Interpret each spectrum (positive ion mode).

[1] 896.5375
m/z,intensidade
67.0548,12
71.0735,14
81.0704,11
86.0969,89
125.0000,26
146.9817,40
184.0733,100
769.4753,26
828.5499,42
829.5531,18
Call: Fragments with one fitting formula: 86.0969 C5H12N+, 81.0704 C6H9+, 67.0548 C5H7+. RT = 5.6 min

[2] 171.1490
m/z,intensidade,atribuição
55.0550,19,C4H7+
59.0611,24,C2H7N2+
72.0450,84,C3H6NO+
83.0860,25,C6H11+
89.0713,76,C3H9N2O+
92.0498,30,C6H6N+
93.0577,51,C6H7N+•
98.0716,27,
124.0871,32,
171.1490,100,precursor
Call: Ion C9H19N2O+, likely [M+H]+ of C9H18N2O; structure open. RT = 5.3 min.
Candidates for C9H18N2O [M+H]+, with the chance of each: 3-Cyclohexyl-1,1-dimethylurea, CN(C)C(=O)NC1CCCCC1, p=33% | something else, p=67%

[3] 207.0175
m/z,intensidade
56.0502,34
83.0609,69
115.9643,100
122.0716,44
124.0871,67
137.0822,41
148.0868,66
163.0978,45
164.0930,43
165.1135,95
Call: Likely inorganic or metal-containing ion. A better scan would help confirm this. RT = 5.5 min

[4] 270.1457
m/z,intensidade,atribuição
55.0550,50,C4H7+
57.0706,81,C4H9+
67.0548,83,C5H7+
69.0705,66,C5H9+
81.0704,100,C6H9+
83.0859,49,C6H11+
93.0701,53,C7H9+
95.0859,88,C7H11+
251.2006,72,
270.1464,71,precursor
Call: Best ion formula, uncertain: C12H20N3O4+. This spectrum alone may not be enough to confirm it. RT = 5.3 min

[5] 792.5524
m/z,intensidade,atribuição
57.0706,15,C4H9+
67.0549,18,C5H7+
86.0968,32,C5H12N+
91.0546,24,C7H7+
95.0859,16,C7H11+
124.9999,23,C2H6O4P+
184.0732,100,
185.0767,15,
651.5336,45,
652.5373,18,
Call: Best ion formula, uncertain: C45H79NO8P+. Class: Glycerophospholipids. RT = 5.3 min

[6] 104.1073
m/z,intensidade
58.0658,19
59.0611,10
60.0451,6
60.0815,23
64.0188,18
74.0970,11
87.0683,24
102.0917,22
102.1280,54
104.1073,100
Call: Best ion formula, uncertain: C5H14NO+. May be an in-source fragment. RT = 5.3 min

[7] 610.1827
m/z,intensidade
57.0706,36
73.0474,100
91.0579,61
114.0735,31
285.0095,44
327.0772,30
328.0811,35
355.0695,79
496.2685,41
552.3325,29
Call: Likely siloxane background ion. RT = 5.3 min

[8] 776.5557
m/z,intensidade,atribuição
67.0549,10,C5H7+
79.0548,10,C6H7+
81.0704,8,C6H9+
86.0969,29,C5H12N+
91.0546,10,C7H7+
93.0703,8,C7H9+
124.9999,21,C2H6O4P+
184.0733,100,
185.0770,8,
385.2732,25,
Call: Best ion formula, uncertain: C45H79NO7P+. Class: Glycerophospholipids. RT = 5.4 min

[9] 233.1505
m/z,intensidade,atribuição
56.0502,48,C3H6N+
97.0765,50,C5H9N2+
109.0761,51,C6H9N2+
110.0717,61,C5H8N3+
124.0872,54,C6H10N3+
136.0870,53,C7H10N3+
148.0870,49,C8H10N3+
151.0974,49,C7H11N4+
190.1095,56,C9H12N5+
233.1522,100,precursor
Call: Best ion formula, uncertain: C11H17N6+. Another ion of the same compound would help confirm this. RT = 5.4 min

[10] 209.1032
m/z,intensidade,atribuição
56.0502,54,C3H6N+
81.0704,57,C6H9+
83.0608,71,C4H7N2+
97.0763,58,C5H9N2+
110.0715,68,C5H8N3+
122.0716,71,C6H8N3+
124.0868,79,C6H10N3+
163.0979,100,C8H11N4+
165.1131,81,C8H13N4+
166.1086,69,
Call: Composition C9H13N4O2+; not identified further. A better scan would help confirm this. RT = 5.3 min.
Candidates for C9H14N4O3 [M+H-H2O]+, with the chance of each: Carnosine, NCCC(=O)NC(Cc1cnc[nH]1)C(=O)O, p=20% | something else, p=80%

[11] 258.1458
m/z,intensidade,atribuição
57.0706,31,C4H9+
110.0714,30,C5H8N3+
122.0714,31,C6H8N3+
134.0717,34,C7H8N3+
136.0864,38,C7H10N3+
175.0975,42,C9H11N4+
216.1248,38,C11H14N5+
239.1563,32,
256.2628,100,
258.1454,65,precursor
Call: Best ion formula, uncertain: C12H16N7+. Another ion of the same compound would help confirm this. RT = 5.3 min

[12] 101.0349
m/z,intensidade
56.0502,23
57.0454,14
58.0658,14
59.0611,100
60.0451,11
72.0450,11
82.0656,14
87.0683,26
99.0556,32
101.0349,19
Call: Ion C3H5N2O2+, likely [M+H]+ of C3H4N2O2; structure open. Much of the strong signal is not assigned to this ion. RT = 5.3 min

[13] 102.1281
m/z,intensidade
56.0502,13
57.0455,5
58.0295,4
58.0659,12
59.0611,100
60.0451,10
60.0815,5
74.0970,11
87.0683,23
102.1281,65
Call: Composition C6H16N+; not identified further. A better scan would help confirm this. RT = 5.4 min

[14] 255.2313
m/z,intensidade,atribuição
55.0549,68,C4H7+
57.0706,88,C4H9+
67.0549,60,C5H7+
69.0704,100,C5H9+
81.0704,99,C6H9+
83.0862,55,C6H11+
93.0703,52,C7H9+
95.0859,83,C7H11+
109.1014,44,C8H13+
214.1095,51,
Call: Ion C16H31O2+, likely [M+H]+ of C16H30O2; structure open. RT = 5.3 min

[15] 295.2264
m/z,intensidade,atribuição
55.0550,43,C4H7+
57.0707,60,C4H9+
59.0499,53,C3H7O+
67.0548,71,C5H7+
69.0704,59,C5H9+
79.0546,51,C6H7+
81.0704,100,C6H9+
93.0704,46,C7H9+
95.0857,80,C7H11+
277.2152,58,
Call: Ion C18H31O3+, likely [M+H]+ of C18H30O3; structure open. Class: Fatty Acyls. RT = 5.4 min

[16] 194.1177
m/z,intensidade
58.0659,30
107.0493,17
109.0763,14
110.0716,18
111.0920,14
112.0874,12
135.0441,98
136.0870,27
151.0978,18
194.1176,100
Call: Ion C11H16NO2+, likely [M+H]+ of C11H15NO2; structure open. RT = 5.6 min

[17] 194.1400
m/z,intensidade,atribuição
81.0703,38,C6H9+
83.0608,41,C4H7N2+
109.0763,37,C6H9N2+
110.0716,56,C5H8N3+
111.0918,46,C6H11N2+
112.0873,46,C5H10N3+
135.0441,50,
136.0869,100,C7H10N3+
151.0975,41,C7H11N4+
194.1401,52,precursor
Call: Best ion formula, uncertain: C9H16N5+. RT = 5.3 min

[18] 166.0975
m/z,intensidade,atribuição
56.0502,13,C3H6N+
83.0245,13,C3H3N2O+
83.0609,51,C4H7N2+
107.0607,12,C6H7N2+
109.0763,10,C6H9N2+
122.0714,19,C6H8N3+
124.0871,100,C6H10N3+
125.0823,74,
148.0869,27,C8H10N3+
166.0972,28,precursor
Call: Ion C8H12N3O+, likely [M+H]+ of C8H11N3O; structure open. RT = 5.5 min.
Candidates for C8H11N3O [M+H]+, with the chance of each: N-(2,5-dimethylpyrimidin-4-yl)acetamide, CC(=O)Nc1nc(C)ncc1C (in silico), p=9% | CC(=O)Nc1cnc(C)nc1C (in silico), p=4% | CC(=O)Nc1nc(C)cnc1C (in silico), p=4% | something else, p=83%

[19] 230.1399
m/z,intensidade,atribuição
81.0452,15,C4H5N2+
95.0859,16,C7H11+
110.0716,16,C5H8N3+
122.0714,17,C6H8N3+
147.0669,18,C7H7N4+
148.0868,43,C8H10N3+
149.0822,20,C7H9N4+
188.0922,23,
189.1140,20,C10H13N4+
230.1401,100,precursor
Call: Best ion formula, uncertain: C12H16N5+. A better scan would help confirm this. RT = 5.4 min

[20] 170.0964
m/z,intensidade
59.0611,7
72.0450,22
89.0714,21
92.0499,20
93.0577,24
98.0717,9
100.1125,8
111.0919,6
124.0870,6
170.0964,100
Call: Composition C12H12N+; not identified further. RT = 5.5 min

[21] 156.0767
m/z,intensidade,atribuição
69.0453,90,C3H5N2+
70.0657,72,C4H8N+
72.0814,63,C4H10N+
97.0764,65,C5H9N2+
98.0478,86,
110.0716,82,C5H8N3+
111.0919,69,
112.0873,99,C5H10N3+
114.1028,100,
139.0743,62,C6H9N3O+•
Call: Composition C6H10N3O2+; not identified further. RT = 5.4 min.
Candidates for C6H9N3O2 [M+H]+, with the chance of each: histidine, NC(Cc1c[nH]cn1)C(=O)O, p=12% | something else, p=88%

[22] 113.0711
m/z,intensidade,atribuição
54.0346,15,C3H4N+
68.0500,5,C4H6N+
70.0657,18,C4H8N+
71.0609,9,C3H7N2+
83.0609,100,C4H7N2+
84.0641,5,
85.0763,4,C4H9N2+
95.0607,7,C5H7N2+
111.0919,17,
113.0712,8,precursor
Call: Ion C5H9N2O+, likely [M+H]+ of C5H8N2O; structure open. RT = 5.3 min

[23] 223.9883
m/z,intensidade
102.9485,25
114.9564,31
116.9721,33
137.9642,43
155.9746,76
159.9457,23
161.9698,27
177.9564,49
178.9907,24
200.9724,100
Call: Likely inorganic or metal-containing ion. RT = 5.6 min

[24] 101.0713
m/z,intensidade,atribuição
56.0502,21,C3H6N+
57.0455,12,C2H5N2+
58.0658,13,C3H8N+
59.0611,100,C2H7N2+
60.0451,10,C2H6NO+
72.0450,11,C3H6NO+
82.0656,13,
87.0683,22,
99.0557,29,
101.0713,9,precursor
Call: Ion C4H9N2O+, likely [M+H]+ of C4H8N2O; structure open. RT = 5.4 min

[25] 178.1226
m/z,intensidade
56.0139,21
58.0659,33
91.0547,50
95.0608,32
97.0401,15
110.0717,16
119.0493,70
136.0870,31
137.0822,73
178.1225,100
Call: Composition C11H16NO+; not identified further. RT = 5.6 min

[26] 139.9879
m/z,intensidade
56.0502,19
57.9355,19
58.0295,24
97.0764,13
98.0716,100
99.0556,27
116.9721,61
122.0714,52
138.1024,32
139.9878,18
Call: Likely inorganic or metal-containing ion. A better scan would help confirm this. RT = 5.5 min

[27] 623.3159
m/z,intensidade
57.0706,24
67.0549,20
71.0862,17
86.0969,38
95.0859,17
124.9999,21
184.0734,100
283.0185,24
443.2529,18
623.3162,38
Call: Ranked ion formulas (unconfirmed): C31H47N2O11+ (score 0.12, explains 94%). Mass differences fit C6H12O6 to 443.2529. Fragments with one fitting formula: 95.0859 C7H11+, 86.0969 C5H12N+, 71.0862 C5H11+, 67.0549 C5H7+, 57.0706 C4H9+. RT = 5.6 min

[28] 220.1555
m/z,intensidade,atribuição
95.0607,47,C5H7N2+
110.0716,57,C5H8N3+
112.0871,51,C5H10N3+
136.0867,57,C7H10N3+
137.0820,100,C6H9N4+
161.0822,50,C8H9N4+
177.1133,36,
178.1084,54,C8H12N5+
179.0928,73,
220.1541,44,precursor
Call: Best ion formula, uncertain: C11H18N5+. RT = 5.3 min

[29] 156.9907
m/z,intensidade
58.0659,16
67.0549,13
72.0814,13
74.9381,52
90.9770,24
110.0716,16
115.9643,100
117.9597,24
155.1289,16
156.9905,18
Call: Likely inorganic or metal-containing ion. A better scan would help confirm this. RT = 5.6 min

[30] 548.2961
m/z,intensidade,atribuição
57.0706,28,C4H9+
86.0968,26,C5H12N+
104.1073,100,C5H14NO+
120.9663,39,
207.9981,54,C3H8NNaO6P+
341.3049,48,C21H41O3+
443.2528,36,
461.2639,89,C21H43NaO7P+
487.2797,32,C23H45NaO7P+
548.2958,93,precursor
Call: A weak lead: LPS 18:0, C24H48NO9P, [M+Na]+. RT = 5.6 min

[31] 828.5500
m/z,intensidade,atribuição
71.0736,9,
81.0704,7,C6H9+
86.0969,57,C5H12N+
91.0546,8,C7H7+
95.0859,7,C7H11+
124.9999,22,
146.9817,20,C2H5NaO4P+
184.0733,100,
645.4843,13,
769.4754,9,
Call: Best ion formula, uncertain: C46H80NNaO8P+. Class: Glycerophospholipids. RT = 5.5 min

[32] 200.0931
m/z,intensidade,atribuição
66.0345,20,C4H4N+
74.0970,18,
91.0547,33,C7H7+
93.0451,14,C5H5N2+
118.0401,30,C6H4N3+
120.0558,30,C6H6N3+
159.0664,24,C8H7N4+
160.0744,33,C8H8N4+•
161.0821,100,C8H9N4+
200.0929,38,precursor
Call: Best ion formula, uncertain: C10H10N5+. This spectrum alone may not be enough to confirm it. RT = 5.3 min

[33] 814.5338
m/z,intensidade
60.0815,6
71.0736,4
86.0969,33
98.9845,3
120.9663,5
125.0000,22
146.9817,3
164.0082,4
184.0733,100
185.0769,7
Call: Fragments with one fitting formula: 86.0969 C5H12N+, 60.0815 C3H10N+. RT = 5.6 min

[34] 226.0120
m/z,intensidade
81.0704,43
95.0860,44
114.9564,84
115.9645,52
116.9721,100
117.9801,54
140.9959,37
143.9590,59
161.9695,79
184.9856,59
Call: Likely inorganic or metal-containing ion. A better scan would help confirm this. RT = 5.5 min

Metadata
Species: Mus musculus
Instrument: Q Exactive
Study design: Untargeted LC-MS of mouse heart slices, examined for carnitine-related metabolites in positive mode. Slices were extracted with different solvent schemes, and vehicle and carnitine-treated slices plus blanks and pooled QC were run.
Method: C8 column, positive mode, Q Exactive
Latitude and longitude as deposited: 35.19 N, 97.44 W
Material: heart slices
Extract: methanol-water (1:1)
Dataset: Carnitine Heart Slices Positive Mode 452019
